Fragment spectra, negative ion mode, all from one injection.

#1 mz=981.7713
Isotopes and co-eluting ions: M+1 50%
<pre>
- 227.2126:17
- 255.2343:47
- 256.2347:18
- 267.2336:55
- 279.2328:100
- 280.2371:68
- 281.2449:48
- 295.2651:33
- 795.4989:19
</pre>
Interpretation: Best ion formula, uncertain: C57H107NO9P-. What was isolated is the M+1 isotope of that ion. Eluted at 19.4 min. CE 30.

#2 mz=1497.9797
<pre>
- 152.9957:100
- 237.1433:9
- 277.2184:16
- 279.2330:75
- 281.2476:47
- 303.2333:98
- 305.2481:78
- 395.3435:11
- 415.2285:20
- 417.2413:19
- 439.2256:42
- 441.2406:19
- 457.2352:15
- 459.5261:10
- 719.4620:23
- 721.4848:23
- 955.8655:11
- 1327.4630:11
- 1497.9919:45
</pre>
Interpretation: C85H143O17P2-; most likely C85H144O17P2 as [M-H]-. No structure assigned. Likely class: Glycerophospholipids. Eluted at 19.5 min. CE 30.
Peak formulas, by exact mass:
- 152.9957 C3H6O5P-
- 279.2330 C18H31O2-
- 303.2333 C20H31O2-
- 305.2481 C20H33O2-
- 415.2285 C28H31O3-
- 417.2413 C21H38O6P-
- 439.2256 C23H36O6P-
- 441.2406 C23H38O6P-
- 457.2352 C23H38O7P-
- 1497.9919 C85H143O17P2- precursor

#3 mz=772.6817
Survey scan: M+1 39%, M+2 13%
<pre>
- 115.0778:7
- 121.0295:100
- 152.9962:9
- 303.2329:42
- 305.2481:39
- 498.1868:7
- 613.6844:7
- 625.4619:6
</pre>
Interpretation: Tentatively the lipid Cer 48:4;O2 (C48H89NO3, [M+HCOO]-). Eluted at 19.5 min. CE 30.
Peak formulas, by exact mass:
- 121.0295 C7H5O2-
- 303.2329 C20H31O2-
- 305.2481 C20H33O2-

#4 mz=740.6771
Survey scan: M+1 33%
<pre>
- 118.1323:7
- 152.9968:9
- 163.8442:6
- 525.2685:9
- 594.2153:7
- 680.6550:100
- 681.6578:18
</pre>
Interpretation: Tentatively the lipid Cer 43:0;O3 (C43H87NO4, [M+CH3COO]-). This scan alone may not settle the call. Eluted at 19.6 min. CE 30.
Peak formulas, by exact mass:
- 680.6550 C43H86NO4- (loss of C2H4O2)

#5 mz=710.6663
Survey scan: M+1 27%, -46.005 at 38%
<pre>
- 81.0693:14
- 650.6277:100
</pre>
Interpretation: Ion formula C44H88NO5-; adduct and structure open. This scan alone may not settle the call. Eluted at 19.7 min. CE 30.

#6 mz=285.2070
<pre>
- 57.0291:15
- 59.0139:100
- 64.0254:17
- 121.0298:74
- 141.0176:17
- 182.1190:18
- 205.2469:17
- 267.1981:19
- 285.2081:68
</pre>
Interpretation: Ion formula C16H29O4-; adduct and structure open. This scan alone may not settle the call. The spectrum may be mixed. Eluted at 19.7 min. CE 30.
Peak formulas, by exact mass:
- 59.0139 C2H3O2-
- 121.0298 C7H5O2-
- 285.2081 C16H29O4- precursor

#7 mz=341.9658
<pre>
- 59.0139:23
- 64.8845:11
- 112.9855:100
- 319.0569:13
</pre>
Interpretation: Reads as inorganic or metal-containing ion. The spectrum may be mixed. Eluted at 19.7 min. CE 30.

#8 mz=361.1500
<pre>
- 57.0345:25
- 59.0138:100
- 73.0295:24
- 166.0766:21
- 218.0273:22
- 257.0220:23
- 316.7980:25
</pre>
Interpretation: Best ion formula, uncertain: C16H25O9-. The spectrum may be mixed. Eluted at 19.8 min. CE 30.
Peak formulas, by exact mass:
- 57.0345 C3H5O-
- 59.0138 C2H3O2-
- 73.0295 C3H5O2-

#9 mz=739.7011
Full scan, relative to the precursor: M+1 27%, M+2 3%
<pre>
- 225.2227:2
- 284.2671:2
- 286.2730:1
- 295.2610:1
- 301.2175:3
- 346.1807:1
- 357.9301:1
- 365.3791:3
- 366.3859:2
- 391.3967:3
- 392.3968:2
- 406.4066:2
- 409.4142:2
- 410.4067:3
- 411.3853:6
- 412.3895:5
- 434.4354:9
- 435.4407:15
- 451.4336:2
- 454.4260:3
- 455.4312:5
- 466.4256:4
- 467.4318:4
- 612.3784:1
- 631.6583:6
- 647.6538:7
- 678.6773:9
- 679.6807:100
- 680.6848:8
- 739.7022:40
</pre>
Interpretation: Ion formula C46H92NO5-; adduct and structure open. What was isolated is the M+1 isotope of that ion. Eluted at 19.9 min. CE 30.

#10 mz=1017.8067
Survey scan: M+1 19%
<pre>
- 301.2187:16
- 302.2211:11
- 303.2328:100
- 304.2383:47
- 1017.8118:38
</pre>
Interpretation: Probably PE 56:5, C61H112NO8P, as [M-H]-. What was isolated is the M+1 isotope of that ion. Eluted at 19.9 min. CE 30.

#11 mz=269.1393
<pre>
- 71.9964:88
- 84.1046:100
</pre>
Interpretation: Best ion formula, uncertain: C14H21O5-. This scan alone may not settle the call. The spectrum may be mixed. Eluted at 20.0 min. CE 30.

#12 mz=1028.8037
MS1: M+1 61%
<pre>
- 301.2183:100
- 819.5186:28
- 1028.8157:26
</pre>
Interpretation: Best ion formula, uncertain: C60H112NNaO8P-. Another ion of the same compound would help confirm this. Eluted at 20.0 min. CE 30.
Peak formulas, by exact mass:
- 301.2183 C20H29O2-

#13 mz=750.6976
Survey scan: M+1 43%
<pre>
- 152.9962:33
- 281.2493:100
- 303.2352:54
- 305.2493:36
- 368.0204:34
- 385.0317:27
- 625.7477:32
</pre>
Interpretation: Best ion formula, uncertain: C47H92NO5-. Eluted at 20.1 min. CE 30.

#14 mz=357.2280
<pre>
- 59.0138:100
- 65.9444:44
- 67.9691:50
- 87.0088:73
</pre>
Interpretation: Best ion formula, uncertain: C19H33O6-. The spectrum may be mixed. Eluted at 20.1 min. CE 30.
Peak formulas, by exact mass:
- 59.0138 C2H3O2-
- 87.0088 C3H3O3-

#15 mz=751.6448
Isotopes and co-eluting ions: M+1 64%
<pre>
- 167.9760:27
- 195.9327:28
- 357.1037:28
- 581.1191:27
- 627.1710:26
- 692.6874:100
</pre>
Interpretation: Best ion formula, uncertain: C46H87O7-. This scan alone may not settle the call. Much of the strong signal is not assigned to this ion. Eluted at 20.2 min. CE 30.

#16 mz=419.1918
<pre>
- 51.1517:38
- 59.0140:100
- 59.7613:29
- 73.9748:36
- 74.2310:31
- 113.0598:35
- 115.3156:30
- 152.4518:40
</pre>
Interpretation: Best ion formula, uncertain: C19H31O10-. Much of the strong signal is not assigned to this ion. The spectrum may be mixed. Eluted at 20.2 min. CE 30.

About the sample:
Organism or sample type: Caenorhabditis elegans
Acquired on: Thermo Orbitrap ID-X Tribrid
Material: whole worms (day 1 adults)
Medium: NGM plates with OP50, 51 mM NaCl
Time: day 1 adult
Method: negative mode lipidomics, C18
Genotype: wild type
Sample: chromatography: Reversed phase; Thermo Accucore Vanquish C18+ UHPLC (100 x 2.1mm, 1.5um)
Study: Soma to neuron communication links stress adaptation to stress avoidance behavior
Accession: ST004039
